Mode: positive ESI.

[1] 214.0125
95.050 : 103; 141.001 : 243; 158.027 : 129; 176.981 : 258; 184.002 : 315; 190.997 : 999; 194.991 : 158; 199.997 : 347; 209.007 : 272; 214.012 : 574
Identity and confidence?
Losses from the precursor: CH2O to 184.002. Observed at 0.8 min.

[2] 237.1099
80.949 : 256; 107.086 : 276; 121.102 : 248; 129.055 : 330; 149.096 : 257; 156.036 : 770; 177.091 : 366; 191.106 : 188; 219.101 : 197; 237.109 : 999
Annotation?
Ion formula C11H18NaO4+; adduct and structure open. Another ion of the same compound would help confirm this. Observed at 0.6 min.
Peaks:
107.086 C8H11+
121.102 C9H13+
129.055 C6H9O3+
149.096 C10H13O+ (loss of CH5NaO3)
177.091 C11H13O2+ (loss of H5NaO2)
219.101 C11H16NaO3+ (loss of H2O)
237.109 C11H18NaO4+ (precursor)

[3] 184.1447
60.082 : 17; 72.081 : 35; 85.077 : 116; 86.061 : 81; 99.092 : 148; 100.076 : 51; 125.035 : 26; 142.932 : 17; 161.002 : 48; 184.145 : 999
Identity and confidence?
Tentative composition C9H18N3O+. This spectrum alone may not be enough to confirm it. Observed at 0.7 min.
Peaks:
60.082 C3H10N+
72.081 C4H10N+
85.077 C4H9N2+ (loss of C5H9NO)
86.061 C4H8NO+ (loss of C5H10N2)
99.092 C5H11N2+ (loss of C4H7NO)
100.076 C5H10NO+ (loss of C4H8N2)
184.145 C9H18N3O+ (precursor)

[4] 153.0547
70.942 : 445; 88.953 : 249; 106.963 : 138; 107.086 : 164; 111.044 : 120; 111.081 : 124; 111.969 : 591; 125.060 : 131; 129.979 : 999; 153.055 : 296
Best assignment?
Ion formula C8H9O3+; adduct and structure open. Much of the strong signal is not assigned to this ion. Observed at 0.1 min.

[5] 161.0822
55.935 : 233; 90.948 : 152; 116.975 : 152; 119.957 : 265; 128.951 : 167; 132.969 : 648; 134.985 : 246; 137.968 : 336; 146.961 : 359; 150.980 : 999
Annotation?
Reads as inorganic or metal-containing ion. Observed at 0.1 min.

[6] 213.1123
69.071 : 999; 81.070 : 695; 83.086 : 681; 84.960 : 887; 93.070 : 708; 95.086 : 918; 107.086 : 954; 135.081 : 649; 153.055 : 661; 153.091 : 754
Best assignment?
Likely formula C11H16O4 ([M+H]+, ion C11H17O4+). Observed at 0.5 min.
Peaks:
69.071 C5H9+
81.070 C6H9+
83.086 C6H11+
93.070 C7H9+
95.086 C7H11+
107.086 C8H11+
135.081 C9H11O+ (loss of C2H6O3)
153.055 C8H9O3+ (loss of C3H8O)
153.091 C9H13O2+ (loss of C2H4O2)

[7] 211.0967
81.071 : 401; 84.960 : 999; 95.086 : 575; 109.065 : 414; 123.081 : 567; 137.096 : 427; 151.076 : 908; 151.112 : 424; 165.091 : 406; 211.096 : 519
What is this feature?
Likely formula C11H14O4 ([M+H]+, ion C11H15O4+). Observed at 0.1 min.
Peaks:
81.071 C6H9+
95.086 C7H11+
109.065 C7H9O+
123.081 C8H11O+ (loss of C3H4O3)
137.096 C9H13O+ (loss of C2H2O3)
151.076 C9H11O2+ (loss of C2H4O2)
165.091 C10H13O2+ (loss of CH2O2)
211.096 C11H15O4+ (precursor)

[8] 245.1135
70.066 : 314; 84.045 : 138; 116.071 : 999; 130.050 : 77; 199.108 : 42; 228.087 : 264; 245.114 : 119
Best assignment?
Tentatively gamma-Glutamylproline, NC(CCC(=O)N1CCCC1C(=O)O)C(=O)O (C10H16N2O5, [M+H]+). Likely class: Carboxylic acids and derivatives. Observed at 0.7 min.
Chance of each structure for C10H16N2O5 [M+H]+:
gamma-Glutamylproline, NC(CCC(=O)N1CCCC1C(=O)O)C(=O)O 0.62
Glu-Pro, NC(CCC(=O)O)C(=O)N1CCCC1C(=O)O 0.04
something else 0.34
Peaks:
70.066 C4H8N+
84.045 C4H6NO+
116.071 C5H10NO2+
130.050 C5H8NO3+
199.108 C9H15N2O3+ (loss of CH2O2)
228.087 C10H14NO5+ (loss of NH3)
245.114 C10H17N2O5+ (precursor)

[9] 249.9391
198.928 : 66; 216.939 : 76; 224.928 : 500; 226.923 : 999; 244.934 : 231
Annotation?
Reads as inorganic or metal-containing ion. Observed at 0.1 min.

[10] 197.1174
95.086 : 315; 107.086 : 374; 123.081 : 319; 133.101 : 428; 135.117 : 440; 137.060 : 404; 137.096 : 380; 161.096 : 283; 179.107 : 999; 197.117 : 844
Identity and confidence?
[M+H]+ of C11H16O3, probably Loliolide, CC1(C)CC(O)CC2(C)OC(=O)C=C12. Likely class: Benzofurans. Observed at 0.5 min.
Chance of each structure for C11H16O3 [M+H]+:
Loliolide, CC1(C)CC(O)CC2(C)OC(=O)C=C12 0.81
something else 0.19
Peaks:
95.086 C7H11+
107.086 C8H11+ (loss of C3H6O3)
123.081 C8H11O+ (loss of C3H6O2)
133.101 C10H13+ (loss of CH2O2 + H2O)
135.117 C10H15+ (loss of CH2O3)
137.060 C8H9O2+ (loss of C3H8O)
137.096 C9H13O+ (loss of C2H4O2)
161.096 C11H13O+ (loss of 2 H2O)
179.107 C11H15O2+ (loss of H2O)
197.117 C11H17O3+ (precursor)

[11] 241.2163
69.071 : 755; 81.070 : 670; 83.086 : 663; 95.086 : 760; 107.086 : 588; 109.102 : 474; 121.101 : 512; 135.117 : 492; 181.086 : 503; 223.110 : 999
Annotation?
Likely formula C15H28O2 ([M+H]+, ion C15H29O2+). Observed at 0.5 min.
Peaks:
69.071 C5H9+
81.070 C6H9+
83.086 C6H11+
95.086 C7H11+
107.086 C8H11+
109.102 C8H13+
121.101 C9H13+

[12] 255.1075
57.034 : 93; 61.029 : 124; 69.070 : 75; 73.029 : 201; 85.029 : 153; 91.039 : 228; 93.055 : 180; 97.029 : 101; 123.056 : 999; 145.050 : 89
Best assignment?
Likely formula C9H18O8 ([M+H]+, ion C9H19O8+). Much of the strong signal is not assigned to this ion. Observed at 0.7 min.

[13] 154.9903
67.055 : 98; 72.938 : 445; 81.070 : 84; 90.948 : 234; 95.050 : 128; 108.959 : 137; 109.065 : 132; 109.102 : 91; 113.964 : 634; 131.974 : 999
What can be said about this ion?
Reads as inorganic or metal-containing ion. Observed at 0.9 min.

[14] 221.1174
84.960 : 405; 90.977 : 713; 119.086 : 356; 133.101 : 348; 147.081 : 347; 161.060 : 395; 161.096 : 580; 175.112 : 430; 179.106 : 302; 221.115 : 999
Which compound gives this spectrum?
Losses from the precursor: C2H2O to 179.106, CH2O2 to 175.112, C2H4O2 to 161.096. By mass alone: 147.081 C10H11O+, 133.101 C10H13+, 119.086 C9H11+. Observed at 0.3 min.

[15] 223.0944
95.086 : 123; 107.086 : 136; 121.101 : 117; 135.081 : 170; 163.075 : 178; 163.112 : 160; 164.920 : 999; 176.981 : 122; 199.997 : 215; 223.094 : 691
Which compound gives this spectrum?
Tentative composition C10H16NaO4+. This spectrum alone may not be enough to confirm it. Observed at 0.6 min.

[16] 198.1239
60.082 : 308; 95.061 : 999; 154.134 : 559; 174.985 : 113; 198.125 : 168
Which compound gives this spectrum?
Tentatively Hercynine, C[N+](C)(C)C(Cc1cnc[nH]1)C(=O)[O-] (C9H15N3O2, [M+H]+). Likely class: Carboxylic acids and derivatives. Observed at 0.6 min.
Chance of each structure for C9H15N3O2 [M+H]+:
Hercynine, C[N+](C)(C)C(Cc1cnc[nH]1)C(=O)[O-] 0.70
something else 0.30
Peaks:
60.082 C3H10N+
95.061 C5H7N2+
154.134 C8H16N3+ (loss of CO2)
198.125 C9H16N3O2+ (precursor)

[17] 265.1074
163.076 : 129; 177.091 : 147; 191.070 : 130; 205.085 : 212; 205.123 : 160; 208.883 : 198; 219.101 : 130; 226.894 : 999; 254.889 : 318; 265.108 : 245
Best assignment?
Tentative composition C14H17O5+. Observed at 0.1 min.

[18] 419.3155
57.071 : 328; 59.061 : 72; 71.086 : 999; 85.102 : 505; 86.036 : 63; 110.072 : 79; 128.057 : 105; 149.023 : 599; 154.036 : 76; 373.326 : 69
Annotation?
Likely formula C26H42O4 ([M+H]+, ion C26H43O4+). Likely class: Benzene and substituted derivatives. Observed at 0.1 min.
Chance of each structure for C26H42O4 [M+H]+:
Diisononyl phthalate, CC(C)CCCCCCOC(=O)c1ccccc1C(=O)OCCCCCCC(C)C 0.30
Bis(3,5,5-trimethylhexyl) phthalate, CC(CCOC(=O)c1ccccc1C(=O)OCCC(C)CC(C)(C)C)CC(C)(C)C 0.08
Maxacalcitol, C=C1C(=CC=C2CCCC3(C)C2CCC3C(C)OCCC(C)(C)O)CC(O)CC1O 0.06
bis(2,4-dimethylheptyl) benzene-1,2-dicarboxylate, CCCC(C)CC(C)COC(=O)c1ccccc1C(=O)OCC(C)CC(C)CCC 0.04
CC(C)CCCCCCCOC(=O)c1ccccc1C(=O)OCCCCCC(C)C 0.03
something else 0.49
Peaks:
57.071 C4H9+
71.086 C5H11+
85.102 C6H13+
149.023 C8H5O3+

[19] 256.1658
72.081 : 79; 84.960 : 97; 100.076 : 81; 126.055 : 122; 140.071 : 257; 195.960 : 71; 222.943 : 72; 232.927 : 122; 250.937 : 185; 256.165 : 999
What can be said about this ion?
Tentative composition C12H22N3O3+. This spectrum alone may not be enough to confirm it. Observed at 0.7 min.

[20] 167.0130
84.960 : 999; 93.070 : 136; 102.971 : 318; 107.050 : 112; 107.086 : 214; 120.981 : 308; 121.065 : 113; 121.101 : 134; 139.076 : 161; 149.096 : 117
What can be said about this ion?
Reads as inorganic or metal-containing ion. This scan alone may not settle the call. Observed at 0.8 min.

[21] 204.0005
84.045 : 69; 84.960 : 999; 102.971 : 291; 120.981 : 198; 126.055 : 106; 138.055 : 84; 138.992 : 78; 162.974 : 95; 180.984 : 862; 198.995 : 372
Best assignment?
Reads as inorganic or metal-containing ion. Observed at 0.8 min.

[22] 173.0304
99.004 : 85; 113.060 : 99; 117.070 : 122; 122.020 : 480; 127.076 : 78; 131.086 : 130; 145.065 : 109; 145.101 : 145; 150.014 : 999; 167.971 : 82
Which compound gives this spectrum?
Not annotated. Observed at 0.6 min.

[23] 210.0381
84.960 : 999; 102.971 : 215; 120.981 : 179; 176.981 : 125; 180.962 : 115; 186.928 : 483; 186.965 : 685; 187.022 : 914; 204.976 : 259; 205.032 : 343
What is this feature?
Probably not a sample metabolite as such: calcium adduct ion, CaC9H14OS+. Observed at 0.8 min.

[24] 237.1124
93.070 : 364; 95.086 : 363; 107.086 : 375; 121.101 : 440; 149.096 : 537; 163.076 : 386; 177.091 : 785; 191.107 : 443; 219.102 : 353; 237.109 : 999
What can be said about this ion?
Losses from the precursor: H2O to 219.102, CH2O2 to 191.107, C2H4O2 to 177.091. By mass alone: 149.096 C10H13O+, 121.101 C9H13+, 107.086 C8H11+, 95.086 C7H11+, 93.070 C7H9+. Observed at 0.3 min.

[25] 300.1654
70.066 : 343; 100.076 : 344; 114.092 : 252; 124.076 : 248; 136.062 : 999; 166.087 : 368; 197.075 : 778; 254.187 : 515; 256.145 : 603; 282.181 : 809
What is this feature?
By mass alone: 136.062 C5H6N5+, 100.076 C5H10NO+, 70.066 C4H8N+. Possible markers: 136.062 (protonated adenine), 70.066 (proline immonium). Observed at 0.7 min.

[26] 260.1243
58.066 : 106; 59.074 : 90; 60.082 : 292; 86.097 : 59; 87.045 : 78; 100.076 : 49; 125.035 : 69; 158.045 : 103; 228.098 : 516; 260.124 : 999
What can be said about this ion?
Tentative composition C10H18N3O5+. This spectrum alone may not be enough to confirm it. Observed at 0.7 min.
Peaks:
58.066 C3H8N+
60.082 C3H10N+
86.097 C5H12N+
87.045 C4H7O2+
100.076 C5H10NO+
125.035 C5H5N2O2+
158.045 C6H8NO4+
228.098 C9H14N3O4+ (loss of CH4O)
260.124 C10H18N3O5+ (precursor)

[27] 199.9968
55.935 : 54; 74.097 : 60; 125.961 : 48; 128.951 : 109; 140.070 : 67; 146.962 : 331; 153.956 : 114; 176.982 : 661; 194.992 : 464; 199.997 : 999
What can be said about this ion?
Probably not a sample metabolite as such: iron adduct ion, FeC2H9N4O2Na+. Observed at 0.2 min.

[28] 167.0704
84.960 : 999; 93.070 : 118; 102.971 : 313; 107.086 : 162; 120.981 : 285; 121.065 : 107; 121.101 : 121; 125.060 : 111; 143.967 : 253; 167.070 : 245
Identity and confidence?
Likely formula C9H10O3 ([M+H]+, ion C9H11O3+). Much of the strong signal is not assigned to this ion. Observed at 0.1 min.

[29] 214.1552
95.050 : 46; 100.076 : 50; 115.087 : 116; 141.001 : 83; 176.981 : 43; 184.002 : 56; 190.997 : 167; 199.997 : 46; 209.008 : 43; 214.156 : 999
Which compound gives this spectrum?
By mass alone: 115.087 C5H11N2O+, 100.076 C5H10NO+, 95.050 C6H7O+. Observed at 0.7 min.

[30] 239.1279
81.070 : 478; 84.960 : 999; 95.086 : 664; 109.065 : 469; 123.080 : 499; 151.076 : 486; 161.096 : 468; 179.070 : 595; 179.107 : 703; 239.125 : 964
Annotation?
Losses from the precursor: C2H4O2 to 179.107. By mass alone: 123.080 C8H11O+, 109.065 C7H9O+, 95.086 C7H11+, 81.070 C6H9+. Observed at 0.5 min.

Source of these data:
Source given for the study: environmental samples
Preparation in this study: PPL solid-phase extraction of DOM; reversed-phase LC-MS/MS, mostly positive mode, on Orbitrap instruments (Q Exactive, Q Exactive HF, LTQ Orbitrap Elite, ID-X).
Material: algae extract
Method: laboratory 7
Extract: PPL solid-phase extraction
Data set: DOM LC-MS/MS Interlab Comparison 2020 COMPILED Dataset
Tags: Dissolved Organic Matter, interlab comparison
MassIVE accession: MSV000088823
